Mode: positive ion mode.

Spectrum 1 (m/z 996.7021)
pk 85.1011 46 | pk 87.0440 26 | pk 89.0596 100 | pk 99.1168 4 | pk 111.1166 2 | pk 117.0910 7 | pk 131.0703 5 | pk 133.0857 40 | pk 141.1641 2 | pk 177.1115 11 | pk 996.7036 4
C48H102NO19+; most likely C48H98O19 as [M+NH4]+. No structure assigned. (p = 0.81). Retention 381 s.
Annotated peaks: 85.1011 = C6H13+ | 87.0440 = C4H7O2+ | 89.0596 = C4H9O2+ | 99.1168 = C7H15+ | 117.0910 = C6H13O2+ | 131.0703 = C6H11O3+ | 177.1115 = C8H17O4+ | 996.7036 = C48H102NO19+ (precursor)
Possible structures for C48H98O19 [M+NH4]+ (probability): 0.30 CCCCCCCCCCCCOCCOCCOCCOCCOCCOCCOCCOCCOCCOCCOCCOCCOCCOCCOCCOCCOCCOCCO | 0.70 not listed

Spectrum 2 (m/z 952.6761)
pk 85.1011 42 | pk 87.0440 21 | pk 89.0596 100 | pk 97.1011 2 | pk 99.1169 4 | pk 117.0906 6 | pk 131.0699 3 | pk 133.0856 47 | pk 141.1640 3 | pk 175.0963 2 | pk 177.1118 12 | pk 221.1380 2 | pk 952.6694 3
[M+NH4]+ of C46H94O18; a weak lead is CCCCCCCCCCCCOCCOCCOCCOCCOCCOCCOCCOCCOCCOCCOCCOCCOCCOCCOCCOCCOCCO or something close to it. Likely class: Organooxygen compounds. (p = 0.56). Retention 382 s.
Annotated peaks: 85.1011 = C6H13+ | 87.0440 = C4H7O2+ | 89.0596 = C4H9O2+ | 99.1169 = C7H15+ | 117.0906 = C6H13O2+ | 177.1118 = C8H17O4+ | 952.6694 = C46H98NO18+ (precursor)
Possible structures for C46H94O18 [M+NH4]+ (probability): 0.56 CCCCCCCCCCCCOCCOCCOCCOCCOCCOCCOCCOCCOCCOCCOCCOCCOCCOCCOCCOCCOCCO | 0.44 not listed

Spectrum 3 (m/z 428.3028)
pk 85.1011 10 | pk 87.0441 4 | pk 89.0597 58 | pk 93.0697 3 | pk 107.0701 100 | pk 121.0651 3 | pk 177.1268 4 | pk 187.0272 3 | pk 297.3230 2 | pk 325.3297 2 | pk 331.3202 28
Likely 2-(2-hexadecoxyethoxy)ethyl hydrogen sulfate, CCCCCCCCCCCCCCCCOCCOCCOS(=O)(=O)O or a close isomer (C20H42O6S, [M+NH4]+). (p = 0.71). Retention 382 s.
Annotated peaks: 85.1011 = C6H13+ | 87.0441 = C4H7O2+ | 89.0597 = C4H9O2+ | 107.0701 = C4H11O3+ | 331.3202 = C20H43O3+ (loss of H3NO3S)
Possible structures for C20H42O6S [M+NH4]+ (probability): 0.71 2-(2-hexadecoxyethoxy)ethyl hydrogen sulfate, CCCCCCCCCCCCCCCCOCCOCCOS(=O)(=O)O | 0.29 not listed

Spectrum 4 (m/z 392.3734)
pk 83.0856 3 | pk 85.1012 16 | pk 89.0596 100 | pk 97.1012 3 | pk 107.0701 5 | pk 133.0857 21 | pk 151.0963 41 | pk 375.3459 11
Likely 2-[2-(2-hexadecoxyethoxy)ethoxy]ethanol, CCCCCCCCCCCCCCCCOCCOCCOCCO or a close isomer (C22H46O4, [M+NH4]+). Likely class: Organooxygen compounds. (p = 0.71). Retention 388 s.
Annotated peaks: 85.1012 = C6H13+ | 107.0701 = C4H11O3+ | 151.0963 = C6H15O4+ | 375.3459 = C22H47O4+ (loss of NH3)
Possible structures for C22H46O4 [M+NH4]+ (probability): 0.71 2-[2-(2-hexadecoxyethoxy)ethoxy]ethanol, CCCCCCCCCCCCCCCCOCCOCCOCCO | 0.29 not listed

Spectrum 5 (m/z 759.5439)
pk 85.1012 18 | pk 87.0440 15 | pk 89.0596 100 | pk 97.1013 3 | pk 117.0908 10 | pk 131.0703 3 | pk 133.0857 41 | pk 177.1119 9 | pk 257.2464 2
Best ion formula, uncertain: C38H79O14+. Likely class: Organooxygen compounds. (p = 0.81). Retention 388 s.
Annotated peaks: 85.1012 = C6H13+ | 87.0440 = C4H7O2+ | 89.0596 = C4H9O2+ | 117.0908 = C6H13O2+ | 177.1119 = C8H17O4+

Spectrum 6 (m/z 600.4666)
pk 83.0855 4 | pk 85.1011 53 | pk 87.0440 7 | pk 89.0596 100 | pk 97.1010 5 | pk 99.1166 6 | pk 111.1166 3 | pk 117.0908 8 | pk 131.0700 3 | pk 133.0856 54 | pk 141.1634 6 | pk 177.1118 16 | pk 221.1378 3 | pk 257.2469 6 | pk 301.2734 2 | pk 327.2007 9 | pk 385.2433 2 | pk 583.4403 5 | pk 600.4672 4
[M+NH4]+ of C30H62O10; a weak lead is CCCCCCCCCCOCC(C)OCC(C)OCCOCCOCCOCCOCCOCCOCCO or something close to it. (p = 0.52). Retention 389 s.
Annotated peaks: 83.0855 = C6H11+ | 85.1011 = C6H13+ | 87.0440 = C4H7O2+ | 89.0596 = C4H9O2+ | 97.1010 = C7H13+ | 99.1166 = C7H15+ | 117.0908 = C6H13O2+ | 141.1634 = C10H21+ | 177.1118 = C8H17O4+ | 257.2469 = C16H33O2+ | 327.2007 = C14H31O8+ | 583.4403 = C30H63O10+ (loss of NH3) | 600.4672 = C30H66NO10+ (precursor)
Possible structures for C30H62O10 [M+NH4]+ (probability): 0.52 CCCCCCCCCCOCC(C)OCC(C)OCCOCCOCCOCCOCCOCCOCCO | 0.03 Polidocanol, CCCCCCCCCCCCOCCOCCOCCOCCOCCOCCOCCOCCOCCO | 0.45 not listed

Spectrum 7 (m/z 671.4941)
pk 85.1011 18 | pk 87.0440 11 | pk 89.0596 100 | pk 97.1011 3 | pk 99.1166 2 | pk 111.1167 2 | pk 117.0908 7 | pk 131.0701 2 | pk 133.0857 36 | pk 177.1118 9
Best ion formula, uncertain: C34H71O12+. Likely class: Organooxygen compounds. (p = 0.80). Retention 389 s.
Annotated peaks: 85.1011 = C6H13+ | 87.0440 = C4H7O2+ | 89.0596 = C4H9O2+ | 117.0908 = C6H13O2+ | 177.1118 = C8H17O4+

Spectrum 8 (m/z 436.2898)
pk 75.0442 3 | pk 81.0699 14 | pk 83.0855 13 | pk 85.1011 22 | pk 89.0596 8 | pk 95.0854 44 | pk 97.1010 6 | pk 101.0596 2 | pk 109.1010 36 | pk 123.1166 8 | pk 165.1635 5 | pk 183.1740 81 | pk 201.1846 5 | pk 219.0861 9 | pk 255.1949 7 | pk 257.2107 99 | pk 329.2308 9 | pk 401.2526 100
Best ion formula, uncertain: C21H42NO8+. (p = 0.86). Retention 390 s.
Annotated peaks: 81.0699 = C6H9+ | 83.0855 = C6H11+ | 85.1011 = C6H13+ | 89.0596 = C4H9O2+ | 95.0854 = C7H11+ | 97.1010 = C7H13+ | 109.1010 = C8H13+ | 123.1166 = C9H15+ | 165.1635 = C12H21+ | 183.1740 = C12H23O+ | 201.1846 = C12H25O2+ | 219.0861 = C9H15O6+ | 255.1949 = C15H27O3+ | 257.2107 = C15H29O3+ | 329.2308 = C18H33O5+ | 401.2526 = C21H37O7+ (loss of H2O + NH3)

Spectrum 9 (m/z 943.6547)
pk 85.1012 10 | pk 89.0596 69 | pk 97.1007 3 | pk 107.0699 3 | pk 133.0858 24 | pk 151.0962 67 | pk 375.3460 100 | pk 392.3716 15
Low-mass fragments fit 151.0962 C6H15O4+, 89.0596 C4H9O2+, 85.1012 C6H13+. Commonly read as 89.0596 (polyethylene glycol unit), though other structures fit. No confident formula. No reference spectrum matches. Retention 391 s.

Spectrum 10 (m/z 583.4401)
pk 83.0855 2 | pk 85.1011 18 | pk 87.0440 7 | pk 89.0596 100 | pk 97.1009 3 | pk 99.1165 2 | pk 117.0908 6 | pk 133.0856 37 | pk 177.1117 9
[M+H]+ of C30H62O10; a weak lead is Polidocanol, CCCCCCCCCCCCOCCOCCOCCOCCOCCOCCOCCOCCOCCO or something close to it. (p = 0.60). Retention 391 s.
Annotated peaks: 85.1011 = C6H13+ | 87.0440 = C4H7O2+ | 89.0596 = C4H9O2+ | 117.0908 = C6H13O2+ | 177.1117 = C8H17O4+
Possible structures for C30H62O10 [M+H]+ (probability): 0.60 Polidocanol, CCCCCCCCCCCCOCCOCCOCCOCCOCCOCCOCCOCCOCCO | 0.40 not listed

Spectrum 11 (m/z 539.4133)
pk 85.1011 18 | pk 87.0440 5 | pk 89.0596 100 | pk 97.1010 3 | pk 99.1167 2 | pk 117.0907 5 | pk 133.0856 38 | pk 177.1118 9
[M+H]+ of C28H58O9; a weak lead is Octaethylene glycol monododecyl ether, CCCCCCCCCCCCOCCOCCOCCOCCOCCOCCOCCOCCO or something close to it. Likely class: Organooxygen compounds. (p = 0.51). Retention 392 s.
Annotated peaks: 85.1011 = C6H13+ | 87.0440 = C4H7O2+ | 89.0596 = C4H9O2+ | 117.0907 = C6H13O2+ | 177.1118 = C8H17O4+
Possible structures for C28H58O9 [M+H]+ (probability): 0.46 Octaethylene glycol monododecyl ether, CCCCCCCCCCCCOCCOCCOCCOCCOCCOCCOCCOCCO | 0.05 CC(C)CC(C)CC(CC(C)C)OCCOCCOCCOCCOCCOCCOCCOCCO | 0.49 not listed

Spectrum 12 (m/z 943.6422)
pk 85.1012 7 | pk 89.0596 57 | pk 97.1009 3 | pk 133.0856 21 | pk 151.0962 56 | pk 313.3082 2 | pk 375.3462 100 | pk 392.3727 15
Low-mass fragments fit 151.0962 C6H15O4+, 89.0596 C4H9O2+, 85.1012 C6H13+. Commonly read as 89.0596 (polyethylene glycol unit), though other structures fit. No confident formula. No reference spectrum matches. Retention 393 s.

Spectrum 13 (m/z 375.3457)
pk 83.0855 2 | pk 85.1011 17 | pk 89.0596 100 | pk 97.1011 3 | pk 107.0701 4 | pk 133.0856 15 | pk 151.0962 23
Likely 2-[2-(2-hexadecoxyethoxy)ethoxy]ethanol, CCCCCCCCCCCCCCCCOCCOCCOCCO or a close isomer (C22H46O4, [M+H]+). Likely class: Organooxygen compounds. (p = 0.71). Retention 395 s.
Annotated peaks: 85.1011 = C6H13+ | 107.0701 = C4H11O3+ | 151.0962 = C6H15O4+
Possible structures for C22H46O4 [M+H]+ (probability): 0.71 2-[2-(2-hexadecoxyethoxy)ethoxy]ethanol, CCCCCCCCCCCCCCCCOCCOCCOCCO | 0.29 not listed

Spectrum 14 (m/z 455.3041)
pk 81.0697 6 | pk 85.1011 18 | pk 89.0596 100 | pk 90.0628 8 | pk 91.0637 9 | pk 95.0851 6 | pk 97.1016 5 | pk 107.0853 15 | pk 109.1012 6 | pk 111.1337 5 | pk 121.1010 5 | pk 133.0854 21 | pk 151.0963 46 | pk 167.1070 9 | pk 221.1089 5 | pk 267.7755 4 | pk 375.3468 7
Low-mass fragments fit 151.0963 C6H15O4+, 121.1010 C9H13+, 109.1012 C8H13+, 107.0853 C8H11+, 95.0851 C7H11+, 89.0596 C4H9O2+, 85.1011 C6H13+, 81.0697 C6H9+. Commonly read as 89.0596 (polyethylene glycol unit), though other structures fit. Candidate ion formulas, none certain: C22H49O5P2+ 0.23. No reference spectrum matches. Retention 395 s.

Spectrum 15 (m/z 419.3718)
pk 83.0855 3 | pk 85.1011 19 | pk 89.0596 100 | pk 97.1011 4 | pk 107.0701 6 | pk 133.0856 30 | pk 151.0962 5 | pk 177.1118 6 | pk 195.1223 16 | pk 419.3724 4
Likely 2-[2-[2-(2-hexadecoxyethoxy)ethoxy]ethoxy]ethanol, CCCCCCCCCCCCCCCCOCCOCCOCCOCCO or a close isomer (C24H50O5, [M+H]+). Likely class: Organooxygen compounds. (p = 0.76). Retention 396 s.
Annotated peaks: 85.1011 = C6H13+ | 97.1011 = C7H13+ | 107.0701 = C4H11O3+ | 151.0962 = C6H15O4+ | 195.1223 = C8H19O5+ | 419.3724 = C24H51O5+ (precursor)
Possible structures for C24H50O5 [M+H]+ (probability): 0.76 2-[2-[2-(2-hexadecoxyethoxy)ethoxy]ethoxy]ethanol, CCCCCCCCCCCCCCCCOCCOCCOCCOCCO | 0.24 not listed

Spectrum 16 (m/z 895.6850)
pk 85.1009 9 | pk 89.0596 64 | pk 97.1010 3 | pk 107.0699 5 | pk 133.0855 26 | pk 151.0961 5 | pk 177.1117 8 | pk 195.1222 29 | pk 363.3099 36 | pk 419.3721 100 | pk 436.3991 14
Low-mass fragments fit 89.0596 C4H9O2+, 85.1009 C6H13+. Commonly read as 89.0596 (polyethylene glycol unit), though other structures fit. No confident formula. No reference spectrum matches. Retention 399 s.

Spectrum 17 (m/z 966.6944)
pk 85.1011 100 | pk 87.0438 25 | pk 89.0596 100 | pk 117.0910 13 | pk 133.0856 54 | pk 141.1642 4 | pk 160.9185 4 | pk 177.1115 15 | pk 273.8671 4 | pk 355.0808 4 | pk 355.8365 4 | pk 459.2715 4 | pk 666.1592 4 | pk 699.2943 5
[M+NH4]+ of C47H96O18; a weak lead is CCCCCCCCCCCCCOCCOCCOCCOCCOCCOCCOCCOCCOCCOCCOCCOCCOCCOCCOCCOCCOCCO or something close to it. (p = 0.50). Retention 399 s.
Annotated peaks: 85.1011 = C6H13+ | 87.0438 = C4H7O2+ | 89.0596 = C4H9O2+ | 117.0910 = C6H13O2+ | 141.1642 = C10H21+ | 177.1115 = C8H17O4+
Possible structures for C47H96O18 [M+NH4]+ (probability): 0.30 CCCCCCCCCCCCCOCCOCCOCCOCCOCCOCCOCCOCCOCCOCCOCCOCCOCCOCCOCCOCCOCCO | 0.11 CC(C)CCCCCCCCCCOCCOCCOCCOCCOCCOCCOCCOCCOCCOCCOCCOCCOCCOCCOCCOCCOCCO | 0.59 not listed

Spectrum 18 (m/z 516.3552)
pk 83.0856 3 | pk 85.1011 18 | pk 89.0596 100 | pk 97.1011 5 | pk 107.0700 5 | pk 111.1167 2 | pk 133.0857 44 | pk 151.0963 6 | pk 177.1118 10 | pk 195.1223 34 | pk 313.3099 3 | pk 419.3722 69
[M+NH4]+ of C24H50O8S; a weak lead is CCCCCCCCCCCCCCCCOCCOCCOCCOCCOS(=O)(=O)O or something close to it. Likely class: Organic sulfuric acids and derivatives. (p = 0.59). Retention 400 s.
Annotated peaks: 85.1011 = C6H13+ | 89.0596 = C4H9O2+ | 97.1011 = C7H13+ | 107.0700 = C4H11O3+ | 151.0963 = C6H15O4+ | 177.1118 = C8H17O4+ | 195.1223 = C8H19O5+ | 419.3722 = C24H51O5+ (loss of H3NO3S)
Possible structures for C24H50O8S [M+NH4]+ (probability): 0.59 CCCCCCCCCCCCCCCCOCCOCCOCCOCCOS(=O)(=O)O | 0.41 not listed

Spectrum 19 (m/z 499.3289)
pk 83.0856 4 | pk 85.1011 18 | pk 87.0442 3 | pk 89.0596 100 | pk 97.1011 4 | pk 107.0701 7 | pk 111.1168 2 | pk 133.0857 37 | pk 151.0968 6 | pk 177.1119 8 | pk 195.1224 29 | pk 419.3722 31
[M+H]+ of C24H50O8S; a weak lead is CCCCCCCCCCCCCCCCOCCOCCOCCOCCOS(=O)(=O)O or something close to it. Likely class: Organic sulfuric acids and derivatives. (p = 0.55). Retention 401 s.
Annotated peaks: 83.0856 = C6H11+ | 85.1011 = C6H13+ | 89.0596 = C4H9O2+ | 97.1011 = C7H13+ | 107.0701 = C4H11O3+ | 151.0968 = C6H15O4+ | 177.1119 = C8H17O4+ | 195.1224 = C8H19O5+ | 419.3722 = C24H51O5+ (loss of SO3)
Possible structures for C24H50O8S [M+H]+ (probability): 0.55 CCCCCCCCCCCCCCCCOCCOCCOCCOCCOS(=O)(=O)O | 0.45 not listed

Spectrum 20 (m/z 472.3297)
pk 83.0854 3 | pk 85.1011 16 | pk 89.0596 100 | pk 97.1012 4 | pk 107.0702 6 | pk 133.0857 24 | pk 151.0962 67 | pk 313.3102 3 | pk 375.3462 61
[M+NH4]+ of C22H46O7S; a weak lead is 2-[2-(2-hexadecoxyethoxy)ethoxy]ethyl hydrogen sulfate, CCCCCCCCCCCCCCCCOCCOCCOCCOS(=O)(=O)O or something close to it. Likely class: Organic sulfuric acids and derivatives. (p = 0.65). Retention 401 s.
Annotated peaks: 85.1011 = C6H13+ | 89.0596 = C4H9O2+ | 97.1012 = C7H13+ | 107.0702 = C4H11O3+ | 151.0962 = C6H15O4+ | 375.3462 = C22H47O4+ (loss of H3NO3S)
Possible structures for C22H46O7S [M+NH4]+ (probability): 0.65 2-[2-(2-hexadecoxyethoxy)ethoxy]ethyl hydrogen sulfate, CCCCCCCCCCCCCCCCOCCOCCOCCOS(=O)(=O)O | 0.35 not listed

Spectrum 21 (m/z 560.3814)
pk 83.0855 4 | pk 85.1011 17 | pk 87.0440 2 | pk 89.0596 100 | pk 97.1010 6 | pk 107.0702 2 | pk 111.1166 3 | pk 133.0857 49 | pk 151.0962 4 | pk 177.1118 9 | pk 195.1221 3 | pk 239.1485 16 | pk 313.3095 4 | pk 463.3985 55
[M+NH4]+ of C26H54O9S; a weak lead is CCCCCCCCCCCCCCCCOCCOCCOCCOCCOCCOS(=O)(=O)O or something close to it. Likely class: Organic sulfuric acids and derivatives. (p = 0.54). Retention 403 s.
Annotated peaks: 85.1011 = C6H13+ | 89.0596 = C4H9O2+ | 97.1010 = C7H13+ | 177.1118 = C8H17O4+ | 239.1485 = C10H23O6+ | 463.3985 = C26H55O6+ (loss of H3NO3S)
Possible structures for C26H54O9S [M+NH4]+ (probability): 0.54 CCCCCCCCCCCCCCCCOCCOCCOCCOCCOCCOS(=O)(=O)O | 0.05 CCCCCCCCC(CCCCCC)COCCOCCOCCOCCOCCOS(=O)(=O)O | 0.41 not listed

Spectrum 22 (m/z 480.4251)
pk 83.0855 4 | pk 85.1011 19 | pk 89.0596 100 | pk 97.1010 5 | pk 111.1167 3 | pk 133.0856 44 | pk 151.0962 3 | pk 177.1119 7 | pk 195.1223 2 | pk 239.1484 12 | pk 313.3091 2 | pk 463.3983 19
[M+NH4]+ of C26H54O6; a weak lead is 2-[2-[2-[2-(2-hexadecoxyethoxy)ethoxy]ethoxy]ethoxy]ethanol, CCCCCCCCCCCCCCCCOCCOCCOCCOCCOCCO or something close to it. (p = 0.56). Retention 404 s.
Annotated peaks: 85.1011 = C6H13+ | 97.1010 = C7H13+ | 239.1484 = C10H23O6+ | 463.3983 = C26H55O6+ (loss of NH3)
Possible structures for C26H54O6 [M+NH4]+ (probability): 0.56 2-[2-[2-[2-(2-hexadecoxyethoxy)ethoxy]ethoxy]ethoxy]ethanol, CCCCCCCCCCCCCCCCOCCOCCOCCOCCOCCO | 0.44 not listed

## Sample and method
Source given for the study: Homo sapiens
MS platform: Q Exactive
Study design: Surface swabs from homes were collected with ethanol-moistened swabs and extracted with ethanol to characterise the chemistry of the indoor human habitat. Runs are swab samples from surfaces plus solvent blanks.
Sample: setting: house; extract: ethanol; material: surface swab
Title: Homechem LCMS data
